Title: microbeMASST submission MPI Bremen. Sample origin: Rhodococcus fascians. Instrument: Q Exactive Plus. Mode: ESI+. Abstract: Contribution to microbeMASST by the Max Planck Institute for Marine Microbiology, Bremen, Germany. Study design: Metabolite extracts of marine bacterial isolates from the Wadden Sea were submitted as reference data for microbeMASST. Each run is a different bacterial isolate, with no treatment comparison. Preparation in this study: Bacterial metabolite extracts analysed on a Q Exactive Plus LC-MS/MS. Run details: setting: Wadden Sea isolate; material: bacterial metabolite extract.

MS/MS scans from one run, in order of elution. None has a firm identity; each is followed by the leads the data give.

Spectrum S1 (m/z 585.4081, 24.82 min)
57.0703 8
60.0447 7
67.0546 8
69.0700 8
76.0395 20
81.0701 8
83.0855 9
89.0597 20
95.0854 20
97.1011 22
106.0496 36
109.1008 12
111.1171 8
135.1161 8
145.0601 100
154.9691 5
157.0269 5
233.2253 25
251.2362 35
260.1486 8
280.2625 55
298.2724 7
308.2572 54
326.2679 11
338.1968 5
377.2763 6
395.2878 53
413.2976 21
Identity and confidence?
Small ions: 145.0601 C5H9N2O3+, 135.1161 C10H15+, 111.1171 C8H15+, 109.1008 C8H13+, 106.0496 C3H8NO3+, 97.1011 C7H13+, 95.0854 C7H11+, 89.0597 C4H9O2+, 83.0855 C6H11+, 81.0701 C6H9+, 76.0395 C2H6NO2+, 69.0700 C5H9+, 67.0546 C5H7+, 60.0447 C2H6NO+, 57.0703 C4H9+. Often a marker: 89.0597 (polyethylene glycol unit); isomers are possible. Tentative formulas, best first: C31H57N2O8+ (score 0.29, explains 95%).

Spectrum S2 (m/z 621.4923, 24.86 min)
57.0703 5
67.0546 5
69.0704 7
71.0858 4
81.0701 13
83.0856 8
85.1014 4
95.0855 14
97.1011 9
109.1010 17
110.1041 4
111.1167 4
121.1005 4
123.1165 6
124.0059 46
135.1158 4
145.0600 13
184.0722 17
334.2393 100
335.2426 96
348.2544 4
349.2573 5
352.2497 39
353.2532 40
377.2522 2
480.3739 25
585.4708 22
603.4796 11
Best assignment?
Best ion formula, uncertain: C34H70NO6S+. The selected precursor is its M+1 isotope peak.

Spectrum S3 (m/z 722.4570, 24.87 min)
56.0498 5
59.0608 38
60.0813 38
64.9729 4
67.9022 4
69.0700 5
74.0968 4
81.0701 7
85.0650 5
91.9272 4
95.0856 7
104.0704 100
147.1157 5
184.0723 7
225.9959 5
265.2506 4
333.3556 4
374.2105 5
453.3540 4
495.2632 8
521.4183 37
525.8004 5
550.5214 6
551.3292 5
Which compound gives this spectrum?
Small ions: 104.0704 C4H10NO2+, 95.0856 C7H11+, 81.0701 C6H9+, 69.0700 C5H9+, 60.0813 C3H10N+, 59.0608 C2H7N2+, 56.0498 C3H6N+.

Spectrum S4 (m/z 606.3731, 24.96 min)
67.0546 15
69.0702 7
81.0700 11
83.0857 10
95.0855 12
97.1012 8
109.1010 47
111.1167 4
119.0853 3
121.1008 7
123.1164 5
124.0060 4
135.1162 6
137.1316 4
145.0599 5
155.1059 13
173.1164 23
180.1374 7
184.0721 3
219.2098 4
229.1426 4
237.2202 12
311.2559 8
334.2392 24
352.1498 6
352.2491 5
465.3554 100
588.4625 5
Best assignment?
Best ion formula, uncertain: C30H57NO9P+.
Assigned peaks: m/z 465.3554 C28H49O5+ | m/z 352.2491 C20H34NO4+ | m/z 237.2202 C16H29O+ | m/z 229.1426 C12H21O4+ | m/z 180.1374 C11H18NO+ | m/z 173.1164 C9H17O3+ | m/z 155.1059 C9H15O2+ | m/z 135.1162 C10H15+ | m/z 121.1008 C9H13+ | m/z 109.1010 C8H13+ | m/z 97.1012 C7H13+ | m/z 95.0855 C7H11+ | m/z 83.0857 C6H11+ | m/z 81.0700 C6H9+ | m/z 69.0702 C5H9+ | m/z 67.0546 C5H7+

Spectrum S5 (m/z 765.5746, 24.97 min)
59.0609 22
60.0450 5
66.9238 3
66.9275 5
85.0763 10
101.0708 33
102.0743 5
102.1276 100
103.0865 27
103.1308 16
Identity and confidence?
Small ions: 103.0865 C4H11N2O+, 102.1276 C6H16N+, 101.0708 C4H9N2O+, 85.0763 C4H9N2+, 60.0450 C2H6NO+, 59.0609 C2H7N2+.

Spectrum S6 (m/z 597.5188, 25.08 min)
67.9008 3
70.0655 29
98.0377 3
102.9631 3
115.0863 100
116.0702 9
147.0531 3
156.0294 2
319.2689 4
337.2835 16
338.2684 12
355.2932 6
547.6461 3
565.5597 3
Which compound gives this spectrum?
Likely formula C35H68N2O5 ([M+H]+, ion C35H69N2O5+). Class: Carboxylic acids and derivatives.
Chance of each structure for C35H68N2O5 [M+H]+: CCCCCCCCCCCCC(CC(=O)NC(CCCN)C(=O)O)OC(=O)CCCCCCCCCCCC(C)C (in silico): 0.10 | CC(C)CCCCCCCCCCCC(=O)OC(CCCCCCCCCC(C)C)CC(=O)NC(CCCN)C(=O)O (in silico): 0.05 | CCCCCCCCCCCCCCC(=O)OC(CCCCCCC)CCCCCCC(=O)NC(CCCN)C(=O)O: 0.03 | 5-amino-2-(9-undecanoyloxynonadecanoylamino)pentanoic acid, CCCCCCCCCCC(=O)OC(CCCCCCCCCC)CCCCCCCC(=O)NC(CCCN)C(=O)O: 0.03 | not listed: 0.79
Assigned peaks: m/z 338.2684 C20H36NO3+ | m/z 337.2835 C20H37N2O2+ | m/z 116.0702 C5H10NO2+ | m/z 115.0863 C5H11N2O+ | m/z 70.0655 C4H8N+

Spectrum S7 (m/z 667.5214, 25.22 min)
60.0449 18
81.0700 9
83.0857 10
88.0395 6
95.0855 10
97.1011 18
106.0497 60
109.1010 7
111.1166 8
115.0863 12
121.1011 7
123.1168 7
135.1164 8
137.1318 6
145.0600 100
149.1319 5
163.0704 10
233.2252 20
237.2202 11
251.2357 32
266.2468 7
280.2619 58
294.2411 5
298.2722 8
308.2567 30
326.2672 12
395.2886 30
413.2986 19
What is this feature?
Likely formula C38H70N2O7 ([M+H]+, ion C38H71N2O7+). Class: Carboxylic acids and derivatives.
Chance of each structure for C38H70N2O7 [M+H]+: CCCCCCC=CCCCCCCCC(=O)OC(CCCCCCCC)CCCCCCCC(=O)NCC(=O)NC(CO)C(=O)O: 0.11 | CC(C)CCCCCCCCC=CCCC(=O)OC(CCCCCCCCCCCC(C)C)CC(=O)NCC(=O)NC(CO)C(=O)O (in silico): 0.03 | not listed: 0.86
Assigned peaks: m/z 413.2986 C22H41N2O5+ | m/z 395.2886 C22H39N2O4+ | m/z 326.2672 C19H36NO3+ | m/z 308.2567 C19H34NO2+ | m/z 294.2411 C18H32NO2+ | m/z 280.2619 C18H34NO+ | m/z 266.2468 C17H32NO+ | m/z 251.2357 C17H31O+ | m/z 237.2202 C16H29O+ | m/z 233.2252 C17H29+ | m/z 163.0704 C5H11N2O4+ | m/z 149.1319 C11H17+ | m/z 145.0600 C5H9N2O3+ | m/z 137.1318 C10H17+ | m/z 135.1164 C10H15+ | m/z 121.1011 C9H13+ | m/z 115.0863 C5H11N2O+ | m/z 111.1166 C8H15+ | m/z 109.1010 C8H13+ | m/z 106.0497 C3H8NO3+ | m/z 97.1011 C7H13+ | m/z 95.0855 C7H11+ | m/z 88.0395 C3H6NO2+ | m/z 83.0857 C6H11+ | m/z 81.0700 C6H9+ | m/z 60.0449 C2H6NO+

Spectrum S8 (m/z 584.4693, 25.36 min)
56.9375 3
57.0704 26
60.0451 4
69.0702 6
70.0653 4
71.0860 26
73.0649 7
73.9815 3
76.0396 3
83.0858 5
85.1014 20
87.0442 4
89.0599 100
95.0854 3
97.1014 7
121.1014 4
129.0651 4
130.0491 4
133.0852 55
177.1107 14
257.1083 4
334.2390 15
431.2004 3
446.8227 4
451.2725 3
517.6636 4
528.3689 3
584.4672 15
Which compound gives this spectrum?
Tentatively CCCCCCCCCCCCCCOCCOCCOCCOCCOCCOCCOCCOCCO or a related isomer (C30H62O9, [M+NH4]+). Class: Organooxygen compounds.
Chance of each structure for C30H62O9 [M+NH4]+: CCCCCCCCCCCCCCOCCOCCOCCOCCOCCOCCOCCOCCO: 0.35 | not listed: 0.65
Assigned peaks: m/z 584.4672 C30H66NO9+ precursor | m/z 133.0852 C6H13O3+ | m/z 97.1014 C7H13+ | m/z 89.0599 C4H9O2+ | m/z 85.1014 C6H13+ | m/z 83.0858 C6H11+ | m/z 73.0649 C4H9O+ | m/z 71.0860 C5H11+ | m/z 69.0702 C5H9+ | m/z 57.0704 C4H9+

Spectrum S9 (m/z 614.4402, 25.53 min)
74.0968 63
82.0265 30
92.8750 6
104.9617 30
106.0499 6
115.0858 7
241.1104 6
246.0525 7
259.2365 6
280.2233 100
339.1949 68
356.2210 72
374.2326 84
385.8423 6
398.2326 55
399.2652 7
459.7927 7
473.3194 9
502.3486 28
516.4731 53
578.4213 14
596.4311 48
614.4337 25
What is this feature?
Best ion formula, uncertain: C32H65NNaO6S+.
Chance of each structure for C32H65NO6S [M+Na]+: CC(C)CCCCCCCCCCCC(O)C(CS(=O)(=O)O)NC(=O)C(O)CCCCCCCCCCC(C)C: 0.19 | not listed: 0.81
Assigned peaks: m/z 596.4311 C32H63NNaO5S+ (loss of H2O) | m/z 516.4731 C32H63NNaO2+ (loss of H2O4S) | m/z 398.2326 C19H37NNaO4S+ | m/z 374.2326 C17H37NNaO4S+ | m/z 356.2210 C17H35NNaO3S+ | m/z 339.1949 C17H32NaO3S+ | m/z 280.2233 C15H31NNaO2+ | m/z 241.1104 C9H21O5S+ | m/z 106.0499 C3H8NO3+ | m/z 104.9617 H2NaO3S+ | m/z 82.0265 C2H5NNaO+ | m/z 74.0968 C4H12N+

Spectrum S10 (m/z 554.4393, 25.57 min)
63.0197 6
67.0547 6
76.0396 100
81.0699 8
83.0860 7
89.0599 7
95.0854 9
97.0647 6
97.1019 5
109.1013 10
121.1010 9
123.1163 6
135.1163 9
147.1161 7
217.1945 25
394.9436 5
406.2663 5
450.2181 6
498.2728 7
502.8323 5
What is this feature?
Tentative formulas, best first: C32H60NO6+ (score 0.73, explains 73%). Assuming C32H60NO6+: peaks explained: 217.1945 C16H25+, 147.1161 C11H15+, 135.1163 C10H15+, 121.1010 C9H13+, 109.1013 C8H13+, 97.1019 C7H13+, 97.0647 C6H9O+, 95.0854 C7H11+, 83.0860 C6H11+, 81.0699 C6H9+, 67.0547 C5H7+.

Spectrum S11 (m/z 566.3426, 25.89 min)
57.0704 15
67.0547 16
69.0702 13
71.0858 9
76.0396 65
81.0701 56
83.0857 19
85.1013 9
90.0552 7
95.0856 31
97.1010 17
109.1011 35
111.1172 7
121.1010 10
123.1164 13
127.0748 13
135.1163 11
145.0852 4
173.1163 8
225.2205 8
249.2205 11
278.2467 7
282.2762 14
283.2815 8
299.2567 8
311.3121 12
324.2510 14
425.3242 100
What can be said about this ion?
A weak lead: PE 22:1;O, C27H52NO9P, [M+H]+.
Assigned peaks: m/z 425.3242 C25H45O5+ | m/z 299.2567 C18H35O3+ | m/z 278.2467 C18H32NO+ | m/z 249.2205 C17H29O+ | m/z 225.2205 C15H29O+ | m/z 173.1163 C9H17O3+ | m/z 145.0852 C7H13O3+ | m/z 135.1163 C10H15+ | m/z 127.0748 C7H11O2+ | m/z 121.1010 C9H13+ | m/z 111.1172 C8H15+ | m/z 109.1011 C8H13+ | m/z 97.1010 C7H13+ | m/z 95.0856 C7H11+ | m/z 90.0552 C3H8NO2+ | m/z 85.1013 C6H13+ | m/z 83.0857 C6H11+ | m/z 81.0701 C6H9+ | m/z 76.0396 C2H6NO2+ | m/z 71.0858 C5H11+ | m/z 69.0702 C5H9+ | m/z 67.0547 C5H7+ | m/z 57.0704 C4H9+

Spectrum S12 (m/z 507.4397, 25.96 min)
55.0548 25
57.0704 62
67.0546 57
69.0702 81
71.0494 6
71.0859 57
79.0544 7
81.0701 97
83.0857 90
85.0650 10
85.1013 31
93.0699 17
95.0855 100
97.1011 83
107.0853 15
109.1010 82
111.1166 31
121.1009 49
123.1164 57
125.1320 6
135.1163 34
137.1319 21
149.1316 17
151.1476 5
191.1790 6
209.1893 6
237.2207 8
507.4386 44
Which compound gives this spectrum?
Tentative formulas, best first: C32H59O4+ (score 0.55, explains 100%). Assuming C32H59O4+: peaks explained: 237.2207 C16H29O+, 209.1893 C14H25O+, 191.1790 C14H23+, 151.1476 C11H19+, 149.1316 C11H17+, 137.1319 C10H17+, 135.1163 C10H15+, 125.1320 C9H17+, 121.1009 C9H13+, 111.1166 C8H15+, 109.1010 C8H13+, 107.0853 C8H11+, 97.1011 C7H13+, 95.0855 C7H11+, 93.0699 C7H9+, 85.1013 C6H13+, 85.0650 C5H9O+, 83.0857 C6H11+, 81.0701 C6H9+, 79.0544 C6H7+, 71.0859 C5H11+, 71.0494 C4H7O+, 69.0702 C5H9+, 67.0546 C5H7+, 57.0704 C4H9+, 55.0548 C4H7+.

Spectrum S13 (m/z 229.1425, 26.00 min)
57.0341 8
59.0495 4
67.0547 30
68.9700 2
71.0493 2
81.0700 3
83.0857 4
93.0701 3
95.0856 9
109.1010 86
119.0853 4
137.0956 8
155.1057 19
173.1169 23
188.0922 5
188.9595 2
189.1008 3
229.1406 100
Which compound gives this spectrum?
Tentative formulas, best first: C12H21O4+ (score 0.82, explains 86%). If right, neutral C12H20O4, [M+H]+. Assuming C12H21O4+: peaks explained: 173.1169 C9H17O3+, 155.1057 C9H15O2+, 137.0956 C9H13O+, 119.0853 C9H11+, 109.1010 C8H13+, 95.0856 C7H11+, 83.0857 C6H11+, 67.0547 C5H7+, 59.0495 C3H7O+, 57.0341 C3H5O+.

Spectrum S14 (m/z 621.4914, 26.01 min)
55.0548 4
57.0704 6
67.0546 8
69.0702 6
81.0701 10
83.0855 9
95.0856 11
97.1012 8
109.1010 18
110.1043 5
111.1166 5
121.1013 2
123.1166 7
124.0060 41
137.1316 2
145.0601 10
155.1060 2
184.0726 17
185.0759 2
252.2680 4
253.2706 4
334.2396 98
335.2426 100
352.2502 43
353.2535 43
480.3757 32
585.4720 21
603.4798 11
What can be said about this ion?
Likely formula C34H69NO6S ([M+H]+, ion C34H70NO6S+). Class: Fatty Acyls. The selected precursor is its M+1 isotope peak.

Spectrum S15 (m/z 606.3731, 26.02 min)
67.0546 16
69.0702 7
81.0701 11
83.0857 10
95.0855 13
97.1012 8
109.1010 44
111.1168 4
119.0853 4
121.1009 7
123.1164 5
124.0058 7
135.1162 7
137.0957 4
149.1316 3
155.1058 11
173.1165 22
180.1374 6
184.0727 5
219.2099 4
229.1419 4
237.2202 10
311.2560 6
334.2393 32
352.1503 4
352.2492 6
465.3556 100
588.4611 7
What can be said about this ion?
Best ion formula, uncertain: C30H57NO9P+.
Assigned peaks: m/z 465.3556 C28H49O5+ | m/z 352.2492 C20H34NO4+ | m/z 352.1503 C14H27NO7P+ | m/z 237.2202 C16H29O+ | m/z 184.0727 C5H15NO4P+ | m/z 180.1374 C11H18NO+ | m/z 173.1165 C9H17O3+ | m/z 155.1058 C9H15O2+ | m/z 135.1162 C10H15+ | m/z 121.1009 C9H13+ | m/z 109.1010 C8H13+ | m/z 97.1012 C7H13+ | m/z 95.0855 C7H11+ | m/z 83.0857 C6H11+ | m/z 81.0701 C6H9+ | m/z 69.0702 C5H9+ | m/z 67.0546 C5H7+

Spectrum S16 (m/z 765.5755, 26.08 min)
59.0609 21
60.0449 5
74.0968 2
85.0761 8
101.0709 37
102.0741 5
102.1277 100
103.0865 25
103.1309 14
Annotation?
Small ions: 103.0865 C4H11N2O+, 102.1277 C6H16N+, 101.0709 C4H9N2O+, 85.0761 C4H9N2+, 59.0609 C2H7N2+.

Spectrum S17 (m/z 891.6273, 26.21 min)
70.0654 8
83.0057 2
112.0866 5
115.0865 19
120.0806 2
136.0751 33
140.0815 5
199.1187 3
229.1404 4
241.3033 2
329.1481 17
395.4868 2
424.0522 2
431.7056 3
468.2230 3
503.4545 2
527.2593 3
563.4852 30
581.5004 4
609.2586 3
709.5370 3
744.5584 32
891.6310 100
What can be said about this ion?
Small ions: 140.0815 C6H10N3O+, 120.0806 C8H10N+, 115.0865 C5H11N2O+, 112.0866 C5H10N3+, 70.0654 C4H8N+. Often a marker: 70.0654 (proline immonium); isomers are possible.

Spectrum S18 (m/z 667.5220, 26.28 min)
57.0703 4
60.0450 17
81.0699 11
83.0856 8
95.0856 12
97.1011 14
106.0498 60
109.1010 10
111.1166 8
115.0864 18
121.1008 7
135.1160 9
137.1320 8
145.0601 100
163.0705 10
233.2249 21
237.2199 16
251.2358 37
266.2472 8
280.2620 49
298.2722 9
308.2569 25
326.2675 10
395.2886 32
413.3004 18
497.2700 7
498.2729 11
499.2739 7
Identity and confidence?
Likely formula C38H70N2O7 ([M+H]+, ion C38H71N2O7+). Class: Carboxylic acids and derivatives.
Chance of each structure for C38H70N2O7 [M+H]+: CCCCCCC=CCCCCCCCC(=O)OC(CCCCCCCC)CCCCCCCC(=O)NCC(=O)NC(CO)C(=O)O: 0.11 | CC(C)CCCCCCCCC=CCCC(=O)OC(CCCCCCCCCCCC(C)C)CC(=O)NCC(=O)NC(CO)C(=O)O (in silico): 0.03 | not listed: 0.86
Assigned peaks: m/z 413.3004 C22H41N2O5+ | m/z 395.2886 C22H39N2O4+ | m/z 326.2675 C19H36NO3+ | m/z 308.2569 C19H34NO2+ | m/z 280.2620 C18H34NO+ | m/z 266.2472 C17H32NO+ | m/z 251.2358 C17H31O+ | m/z 237.2199 C16H29O+ | m/z 163.0705 C5H11N2O4+ | m/z 145.0601 C5H9N2O3+ | m/z 137.1320 C10H17+ | m/z 135.1160 C10H15+ | m/z 121.1008 C9H13+ | m/z 115.0864 C5H11N2O+ | m/z 111.1166 C8H15+ | m/z 109.1010 C8H13+ | m/z 106.0498 C3H8NO3+ | m/z 97.1011 C7H13+ | m/z 95.0856 C7H11+ | m/z 83.0856 C6H11+ | m/z 81.0699 C6H9+ | m/z 60.0450 C2H6NO+ | m/z 57.0703 C4H9+

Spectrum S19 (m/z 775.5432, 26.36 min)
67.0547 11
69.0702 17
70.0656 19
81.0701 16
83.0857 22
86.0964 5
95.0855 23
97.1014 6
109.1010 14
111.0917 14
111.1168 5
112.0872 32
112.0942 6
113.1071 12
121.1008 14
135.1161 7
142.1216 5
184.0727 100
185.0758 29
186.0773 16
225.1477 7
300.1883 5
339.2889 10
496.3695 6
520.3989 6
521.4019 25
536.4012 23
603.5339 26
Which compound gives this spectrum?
Small ions: 135.1161 C10H15+, 121.1008 C9H13+, 113.1071 C6H13N2+, 111.1168 C8H15+, 111.0917 C6H11N2+, 109.1010 C8H13+, 97.1014 C7H13+, 95.0855 C7H11+, 86.0964 C5H12N+, 83.0857 C6H11+, 81.0701 C6H9+, 70.0656 C4H8N+, 69.0702 C5H9+, 67.0547 C5H7+. Often a marker: 70.0656 (proline immonium); isomers are possible.
